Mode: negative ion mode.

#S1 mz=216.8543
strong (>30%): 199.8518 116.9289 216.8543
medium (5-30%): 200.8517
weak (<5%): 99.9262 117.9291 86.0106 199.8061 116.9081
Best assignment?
Likely inorganic or metal-containing ion. It comes off at 13.0 min. Energy setting: 40.

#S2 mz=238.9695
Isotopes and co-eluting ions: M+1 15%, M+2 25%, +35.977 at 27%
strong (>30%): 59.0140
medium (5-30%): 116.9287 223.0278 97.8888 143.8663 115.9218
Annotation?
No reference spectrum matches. Candidate ion formulas, none certain: C6H7O6S2- (score 0.20, explains 38%). It comes off at 12.8 min. Energy setting: 40.

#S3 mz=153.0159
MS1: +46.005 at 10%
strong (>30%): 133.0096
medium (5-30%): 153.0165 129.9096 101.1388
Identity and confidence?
Tentative composition C8H3F2O-. A better scan would help confirm this. It comes off at 12.9 min. Energy setting: 40.

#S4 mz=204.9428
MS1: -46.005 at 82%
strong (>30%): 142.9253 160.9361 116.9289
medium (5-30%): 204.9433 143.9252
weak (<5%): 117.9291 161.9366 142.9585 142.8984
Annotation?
Likely inorganic or metal-containing ion. It comes off at 12.9 min. Energy setting: 40.

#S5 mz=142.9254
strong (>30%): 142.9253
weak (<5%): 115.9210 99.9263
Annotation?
Tentative composition C3BrN2-. It comes off at 13.0 min. Energy setting: 40.

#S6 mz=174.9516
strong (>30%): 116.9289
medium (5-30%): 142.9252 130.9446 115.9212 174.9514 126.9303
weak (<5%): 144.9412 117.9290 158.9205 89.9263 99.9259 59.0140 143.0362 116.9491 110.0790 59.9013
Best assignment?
Likely inorganic or metal-containing ion. It comes off at 12.9 min. Energy setting: 40.

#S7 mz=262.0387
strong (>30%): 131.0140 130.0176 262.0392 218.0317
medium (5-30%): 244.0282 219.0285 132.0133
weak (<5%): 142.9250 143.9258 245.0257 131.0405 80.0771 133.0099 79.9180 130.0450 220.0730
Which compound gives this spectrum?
Likely metal adduct ion. It comes off at 12.9 min. Energy setting: 40.

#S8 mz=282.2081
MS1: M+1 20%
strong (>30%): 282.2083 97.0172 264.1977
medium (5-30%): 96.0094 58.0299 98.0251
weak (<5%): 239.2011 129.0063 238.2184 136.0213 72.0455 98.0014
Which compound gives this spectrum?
Tentatively the lipid FA 16:2;O2 amide (C16H29NO3, [M-H]-). It comes off at 12.9 min. Energy setting: 40.
Peak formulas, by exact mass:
58.0299 = C2H4NO-
72.0455 = C3H6NO-
96.0094 = C4H2NO2-
97.0172 = C4H3NO2-•
98.0251 = C4H4NO2-
238.2184 = C15H28NO- (CO2 lost)
264.1977 = C16H26NO2- (H2O lost)
282.2083 = precursor

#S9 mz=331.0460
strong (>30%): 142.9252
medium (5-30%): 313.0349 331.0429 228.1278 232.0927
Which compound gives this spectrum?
Likely inorganic or metal-containing ion. A better scan would help confirm this. The spectrum may be mixed. It comes off at 13.0 min. Energy setting: 40.

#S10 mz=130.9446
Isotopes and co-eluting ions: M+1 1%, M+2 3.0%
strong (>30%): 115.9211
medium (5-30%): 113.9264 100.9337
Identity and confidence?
Likely inorganic or metal-containing ion. It comes off at 13.0 min. Energy setting: 40.

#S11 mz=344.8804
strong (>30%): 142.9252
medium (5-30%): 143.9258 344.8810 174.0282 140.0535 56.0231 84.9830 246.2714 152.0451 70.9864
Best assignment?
Likely inorganic or metal-containing ion. A better scan would help confirm this. It comes off at 12.8 min. Energy setting: 40.

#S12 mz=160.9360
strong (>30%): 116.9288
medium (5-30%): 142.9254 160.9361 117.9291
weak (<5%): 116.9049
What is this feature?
Likely inorganic or metal-containing ion. It comes off at 12.9 min. Energy setting: 40.

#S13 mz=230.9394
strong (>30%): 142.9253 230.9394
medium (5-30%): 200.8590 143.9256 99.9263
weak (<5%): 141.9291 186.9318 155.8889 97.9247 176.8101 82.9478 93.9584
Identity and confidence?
Likely inorganic or metal-containing ion. It comes off at 13.0 min. Energy setting: 40.

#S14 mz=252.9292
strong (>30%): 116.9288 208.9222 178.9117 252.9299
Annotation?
Likely inorganic or metal-containing ion. The spectrum may be mixed. It comes off at 12.9 min. Energy setting: 40.

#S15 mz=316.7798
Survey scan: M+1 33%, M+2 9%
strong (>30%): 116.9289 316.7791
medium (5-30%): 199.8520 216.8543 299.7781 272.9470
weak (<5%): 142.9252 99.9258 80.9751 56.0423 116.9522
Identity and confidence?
Likely inorganic or metal-containing ion. It comes off at 12.9 min. Energy setting: 40.

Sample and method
Organism: Mus musculus
MS platform: Thermo Q Exactive HF hybrid Orbitrap
Preparation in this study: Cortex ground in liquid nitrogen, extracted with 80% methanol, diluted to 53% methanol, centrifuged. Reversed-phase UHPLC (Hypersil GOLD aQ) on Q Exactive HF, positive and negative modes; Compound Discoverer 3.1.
Study design: Metabolomics of the anterior cingulate cortex of two autism mouse models (Shank3b knockout and FMR1 knockout) compared with their wild-type controls. The design has four mice per genotype plus pooled QC runs.
Genotype: wild type
Material: anterior cingulate cortex
Strain: FVB129 (wild-type control for FMR1)
Run details: treatment: WT
Data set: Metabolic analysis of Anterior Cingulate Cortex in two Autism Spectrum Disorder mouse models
